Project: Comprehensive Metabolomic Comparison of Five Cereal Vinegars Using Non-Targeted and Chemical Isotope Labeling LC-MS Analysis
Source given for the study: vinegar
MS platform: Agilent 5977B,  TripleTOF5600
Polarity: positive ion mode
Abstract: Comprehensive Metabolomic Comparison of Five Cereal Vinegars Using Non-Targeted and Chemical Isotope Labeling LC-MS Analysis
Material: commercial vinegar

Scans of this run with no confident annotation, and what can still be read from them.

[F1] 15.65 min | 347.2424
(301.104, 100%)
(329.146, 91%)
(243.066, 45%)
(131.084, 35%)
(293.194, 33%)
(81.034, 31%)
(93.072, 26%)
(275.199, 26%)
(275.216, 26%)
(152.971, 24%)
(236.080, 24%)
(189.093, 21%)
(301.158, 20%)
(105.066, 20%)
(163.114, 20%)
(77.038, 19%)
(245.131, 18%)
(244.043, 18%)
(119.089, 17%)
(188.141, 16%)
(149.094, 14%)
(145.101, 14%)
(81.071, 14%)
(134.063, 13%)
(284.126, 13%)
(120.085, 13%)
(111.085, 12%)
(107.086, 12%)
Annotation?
Small ions: 107.086 C8H11+, 81.034 C5H5O+. No formula scored well. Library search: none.

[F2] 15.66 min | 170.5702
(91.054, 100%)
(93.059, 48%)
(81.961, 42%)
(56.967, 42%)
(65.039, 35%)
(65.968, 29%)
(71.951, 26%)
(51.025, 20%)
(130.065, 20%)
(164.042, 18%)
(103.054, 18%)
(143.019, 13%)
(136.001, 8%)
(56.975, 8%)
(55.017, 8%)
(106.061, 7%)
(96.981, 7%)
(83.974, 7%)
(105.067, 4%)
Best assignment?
No formula scored well. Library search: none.

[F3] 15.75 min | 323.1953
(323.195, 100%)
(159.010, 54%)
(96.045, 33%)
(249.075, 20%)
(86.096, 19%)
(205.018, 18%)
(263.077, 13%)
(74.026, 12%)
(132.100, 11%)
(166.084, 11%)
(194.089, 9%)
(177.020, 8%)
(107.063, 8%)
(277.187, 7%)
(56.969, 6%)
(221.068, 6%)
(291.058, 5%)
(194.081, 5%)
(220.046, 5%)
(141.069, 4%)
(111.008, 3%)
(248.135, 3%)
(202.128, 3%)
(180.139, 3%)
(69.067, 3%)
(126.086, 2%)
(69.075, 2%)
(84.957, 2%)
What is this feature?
Small ions: 111.008 C5H3O3+, 86.096 C5H12N+. Often a marker: 86.096 (leucine or isoleucine immonium); isomers are possible. No formula scored well. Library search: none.

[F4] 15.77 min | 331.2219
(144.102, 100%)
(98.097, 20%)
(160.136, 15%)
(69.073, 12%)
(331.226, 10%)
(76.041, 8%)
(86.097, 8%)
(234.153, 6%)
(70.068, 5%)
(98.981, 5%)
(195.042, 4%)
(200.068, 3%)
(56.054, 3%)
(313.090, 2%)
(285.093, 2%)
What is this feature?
Fragments: 144.102 C7H14NO2+, 98.097 C6H12N+. Best ion formula, uncertain: C16H31N2O5+. Class: Carboxylic acids and derivatives.

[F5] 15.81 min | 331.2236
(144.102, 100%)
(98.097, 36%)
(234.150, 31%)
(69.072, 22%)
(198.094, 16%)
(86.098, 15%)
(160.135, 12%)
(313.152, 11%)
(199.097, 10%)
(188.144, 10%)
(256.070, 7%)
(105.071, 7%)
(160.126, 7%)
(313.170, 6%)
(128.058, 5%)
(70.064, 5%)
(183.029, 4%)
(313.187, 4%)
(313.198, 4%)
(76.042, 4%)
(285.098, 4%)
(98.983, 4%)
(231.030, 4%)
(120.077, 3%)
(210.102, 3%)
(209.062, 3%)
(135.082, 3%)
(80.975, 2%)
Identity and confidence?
Fragments: 234.150 C14H20NO2+, 199.097 C10H15O4+, 144.102 C7H14NO2+, 98.097 C6H12N+. Best ion formula, uncertain: C16H31N2O5+. Class: Carboxylic acids and derivatives.

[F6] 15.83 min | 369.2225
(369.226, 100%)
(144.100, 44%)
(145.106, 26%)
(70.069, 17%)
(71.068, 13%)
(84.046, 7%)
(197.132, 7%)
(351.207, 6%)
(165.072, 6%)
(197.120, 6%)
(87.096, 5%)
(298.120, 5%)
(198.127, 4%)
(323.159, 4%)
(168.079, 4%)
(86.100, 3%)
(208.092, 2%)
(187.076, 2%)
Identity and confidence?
Best ion formula, uncertain: C18H30N3O5+. The selected precursor is its M+1 isotope peak.

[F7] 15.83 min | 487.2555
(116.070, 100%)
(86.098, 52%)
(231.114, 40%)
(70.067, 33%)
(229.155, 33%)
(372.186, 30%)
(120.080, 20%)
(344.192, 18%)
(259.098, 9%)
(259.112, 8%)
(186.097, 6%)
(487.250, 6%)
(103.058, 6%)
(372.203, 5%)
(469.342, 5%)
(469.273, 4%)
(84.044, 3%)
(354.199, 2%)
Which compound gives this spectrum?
Ion C25H35N4O6+, likely [M+H]+ of C25H34N4O6; structure open. Class: Polypeptides.
Candidates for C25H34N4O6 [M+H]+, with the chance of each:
- CC(C)CC(NC(=O)C(Cc1ccccc1)NC(=O)C1CCC(=O)N1)C(=O)N1CCCC1C(=O)O (in silico), p=0.09
- CCC(C)C(NC(=O)C(Cc1ccccc1)NC(=O)C1CCC(=O)N1)C(=O)N1CCCC1C(=O)O (in silico), p=0.05
- not listed, p=0.86

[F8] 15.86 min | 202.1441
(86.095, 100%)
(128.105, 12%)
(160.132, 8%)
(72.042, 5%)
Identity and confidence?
Best ion formula, uncertain: C10H20NO3+. A better scan would help confirm this.

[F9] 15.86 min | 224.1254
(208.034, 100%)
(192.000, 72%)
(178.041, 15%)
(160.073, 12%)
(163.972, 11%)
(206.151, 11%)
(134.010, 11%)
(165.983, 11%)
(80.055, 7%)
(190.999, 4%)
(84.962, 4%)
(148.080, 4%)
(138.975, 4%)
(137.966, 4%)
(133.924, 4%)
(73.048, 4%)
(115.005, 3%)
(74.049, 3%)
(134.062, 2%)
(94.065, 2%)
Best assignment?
The ion is C10H19NNaO3+. This ion alone may not settle the call. Some main peaks are unassigned, so the spectrum may be mixed.

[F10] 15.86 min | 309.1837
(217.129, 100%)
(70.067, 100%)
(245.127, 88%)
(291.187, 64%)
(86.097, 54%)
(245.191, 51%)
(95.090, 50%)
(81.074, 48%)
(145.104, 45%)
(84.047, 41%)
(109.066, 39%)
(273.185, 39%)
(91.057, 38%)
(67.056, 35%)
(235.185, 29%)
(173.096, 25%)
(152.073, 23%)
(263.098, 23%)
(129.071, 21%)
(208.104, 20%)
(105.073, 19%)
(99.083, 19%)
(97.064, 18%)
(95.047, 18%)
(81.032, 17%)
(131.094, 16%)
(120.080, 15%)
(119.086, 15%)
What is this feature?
Losses from the precursor: C2H2O3 to 235.185. Small ions: 119.086 C9H11+, 109.066 C7H9O+, 86.097 C5H12N+. Often a marker: 86.097 (leucine or isoleucine immonium); isomers are possible. No formula scored well. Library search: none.

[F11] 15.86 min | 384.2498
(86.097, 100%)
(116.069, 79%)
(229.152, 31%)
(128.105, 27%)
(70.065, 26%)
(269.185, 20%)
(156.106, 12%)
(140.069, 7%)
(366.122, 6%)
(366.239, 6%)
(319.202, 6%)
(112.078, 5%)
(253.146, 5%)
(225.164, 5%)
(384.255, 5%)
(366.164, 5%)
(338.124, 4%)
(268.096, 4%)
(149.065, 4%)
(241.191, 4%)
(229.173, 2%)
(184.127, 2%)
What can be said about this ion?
Small ions: 86.097 C5H12N+, 70.065 C4H8N+. Often a marker: 86.097 (leucine or isoleucine immonium), 70.065 (proline immonium); isomers are possible. No formula scored well. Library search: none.

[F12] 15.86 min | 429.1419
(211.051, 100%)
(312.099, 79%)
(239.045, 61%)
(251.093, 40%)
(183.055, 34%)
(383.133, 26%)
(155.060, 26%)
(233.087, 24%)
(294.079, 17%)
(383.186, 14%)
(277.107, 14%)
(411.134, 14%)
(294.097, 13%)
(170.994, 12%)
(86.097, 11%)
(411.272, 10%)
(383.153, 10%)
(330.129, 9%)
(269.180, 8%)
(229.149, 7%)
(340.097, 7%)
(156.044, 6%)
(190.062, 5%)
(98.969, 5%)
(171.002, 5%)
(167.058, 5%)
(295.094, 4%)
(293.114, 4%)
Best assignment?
Losses from the precursor: H2O to 411.134. Small ions: 86.097 C5H12N+. No formula scored well. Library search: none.

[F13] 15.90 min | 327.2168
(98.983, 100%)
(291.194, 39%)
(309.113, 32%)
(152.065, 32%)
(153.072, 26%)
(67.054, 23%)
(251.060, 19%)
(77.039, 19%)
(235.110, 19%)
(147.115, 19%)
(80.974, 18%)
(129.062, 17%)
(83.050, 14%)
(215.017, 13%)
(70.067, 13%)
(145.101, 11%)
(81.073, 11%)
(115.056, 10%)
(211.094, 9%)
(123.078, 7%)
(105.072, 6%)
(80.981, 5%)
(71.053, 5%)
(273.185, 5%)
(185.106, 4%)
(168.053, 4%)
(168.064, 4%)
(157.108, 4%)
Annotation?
Small ions: 83.050 C5H7O+, 77.039 C6H5+, 67.054 C5H7+. No formula scored well. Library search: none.

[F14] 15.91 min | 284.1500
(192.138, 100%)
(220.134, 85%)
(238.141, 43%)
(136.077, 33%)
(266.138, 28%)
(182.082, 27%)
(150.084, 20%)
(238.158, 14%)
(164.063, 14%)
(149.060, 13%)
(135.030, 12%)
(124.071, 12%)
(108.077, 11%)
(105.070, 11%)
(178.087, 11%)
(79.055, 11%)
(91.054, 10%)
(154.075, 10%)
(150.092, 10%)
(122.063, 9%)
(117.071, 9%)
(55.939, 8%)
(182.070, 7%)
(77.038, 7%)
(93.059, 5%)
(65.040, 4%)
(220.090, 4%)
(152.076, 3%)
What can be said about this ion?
Losses from the precursor: CH2O2 + H2O to 220.134. Small ions: 136.077 C8H10NO+, 117.071 C9H9+, 105.070 C8H9+, 79.055 C6H7+. Often a marker: 136.077 (tyrosine immonium); isomers are possible. No formula scored well. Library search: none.

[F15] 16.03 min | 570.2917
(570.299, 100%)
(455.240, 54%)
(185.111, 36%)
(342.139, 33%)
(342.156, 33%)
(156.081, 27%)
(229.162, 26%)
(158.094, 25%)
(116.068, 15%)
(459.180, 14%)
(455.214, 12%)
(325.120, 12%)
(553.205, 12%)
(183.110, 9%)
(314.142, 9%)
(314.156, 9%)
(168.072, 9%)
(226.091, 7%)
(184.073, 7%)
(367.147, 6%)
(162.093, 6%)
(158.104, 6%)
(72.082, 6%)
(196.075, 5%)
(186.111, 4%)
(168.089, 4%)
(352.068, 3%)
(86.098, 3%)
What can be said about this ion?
Small ions: 156.081 C11H10N+, 86.098 C5H12N+, 72.082 C4H10N+. No formula scored well. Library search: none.

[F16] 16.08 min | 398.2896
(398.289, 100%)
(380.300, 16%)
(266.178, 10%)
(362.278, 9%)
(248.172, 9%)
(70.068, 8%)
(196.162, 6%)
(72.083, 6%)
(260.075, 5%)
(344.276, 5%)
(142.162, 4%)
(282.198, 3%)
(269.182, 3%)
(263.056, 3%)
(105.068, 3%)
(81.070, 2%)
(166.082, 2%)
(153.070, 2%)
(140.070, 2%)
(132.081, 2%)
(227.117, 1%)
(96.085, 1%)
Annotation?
Small ions: 132.081 C9H10N+, 81.070 C6H9+. No formula scored well. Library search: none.

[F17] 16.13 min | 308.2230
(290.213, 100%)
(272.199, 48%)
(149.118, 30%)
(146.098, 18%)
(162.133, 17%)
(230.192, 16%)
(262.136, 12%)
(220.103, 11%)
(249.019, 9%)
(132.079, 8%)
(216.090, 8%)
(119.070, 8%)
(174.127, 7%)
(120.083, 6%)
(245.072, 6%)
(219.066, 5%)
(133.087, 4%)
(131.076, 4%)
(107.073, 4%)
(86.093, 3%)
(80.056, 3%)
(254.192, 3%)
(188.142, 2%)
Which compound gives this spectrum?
Losses from the precursor: H2O to 290.213. Main product ions: 290.213 C18H28NO2+, 272.199 C18H26NO+, 230.192 C16H24N+, 174.127 C12H16N+, 149.118 C7H17O3+, 119.070 C5H11O3+. Best ion formula, uncertain: C18H30NO3+.

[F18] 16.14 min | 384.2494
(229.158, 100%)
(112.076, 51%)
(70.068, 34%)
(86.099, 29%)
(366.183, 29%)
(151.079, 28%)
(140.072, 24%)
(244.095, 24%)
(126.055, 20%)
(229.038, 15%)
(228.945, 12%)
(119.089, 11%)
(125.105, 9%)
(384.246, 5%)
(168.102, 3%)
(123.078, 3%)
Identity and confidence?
Main product ions: 229.158 C16H21O+, 126.055 C6H8NO2+, 112.076 C6H10NO+. Ion C19H34N3O5+, likely [M+H]+ of C19H33N3O5; structure open.

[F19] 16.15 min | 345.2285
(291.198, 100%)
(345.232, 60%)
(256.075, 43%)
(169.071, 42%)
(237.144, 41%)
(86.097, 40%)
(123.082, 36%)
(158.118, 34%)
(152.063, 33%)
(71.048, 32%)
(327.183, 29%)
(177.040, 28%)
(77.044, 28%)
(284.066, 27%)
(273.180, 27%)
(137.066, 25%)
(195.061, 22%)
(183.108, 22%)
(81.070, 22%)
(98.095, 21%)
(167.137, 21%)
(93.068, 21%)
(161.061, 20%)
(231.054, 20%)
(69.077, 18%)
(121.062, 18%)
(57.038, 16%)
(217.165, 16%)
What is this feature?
Losses from the precursor: 3 H2O to 291.198. Small ions: 123.082 C8H11O+, 86.097 C5H12N+, 81.070 C6H9+. Often a marker: 86.097 (leucine or isoleucine immonium); isomers are possible. No formula scored well. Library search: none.
